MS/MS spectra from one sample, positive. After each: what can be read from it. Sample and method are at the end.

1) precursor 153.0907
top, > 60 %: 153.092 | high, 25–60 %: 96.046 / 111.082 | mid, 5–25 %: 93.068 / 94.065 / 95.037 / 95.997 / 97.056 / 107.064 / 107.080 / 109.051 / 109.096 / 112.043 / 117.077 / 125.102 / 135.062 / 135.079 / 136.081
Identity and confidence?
Ion formula probably C9H13O2+. This spectrum alone may not be enough to confirm it. RT = 3.1 min

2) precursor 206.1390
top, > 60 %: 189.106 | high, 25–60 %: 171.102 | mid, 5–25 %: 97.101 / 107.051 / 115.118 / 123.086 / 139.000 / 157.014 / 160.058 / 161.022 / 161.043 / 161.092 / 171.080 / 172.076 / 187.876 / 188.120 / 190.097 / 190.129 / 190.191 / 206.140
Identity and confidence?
Composition C9H20NO4+; not identified further. A better scan would help confirm this. Some main peaks are unassigned, so the spectrum may be mixed. RT = 3.1 min

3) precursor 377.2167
top, > 60 %: 189.111 [C9H17O4+] | mid, 5–25 %: 93.072 / 125.096 [C8H13O+] / 163.106 / 167.070 [C9H11O3+] / 171.099 / 173.104 / 173.142 / 186.107 / 186.148 / 190.113 / 203.126 [C10H19O4+] / 258.127 / 273.189 / 311.075 / 317.136 / 358.232 / 358.267 / 360.242 / 375.220 / 375.254 / 375.306
Best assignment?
Tentatively Azelaic acid, O=C(O)CCCCCCCC(=O)O (C9H16O4, [2M+H]+). Another ion of the same compound would help confirm this. RT = 3.2 min

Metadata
Organism: Homo sapiens
Instrument: maXis
Sample metadata: extract: 80% methanol; treatment: decomposition of donor body outdoors; material: skin swab; method: reverse phase C18, positive ESI, maXis II; clinical group: deceased
Dataset: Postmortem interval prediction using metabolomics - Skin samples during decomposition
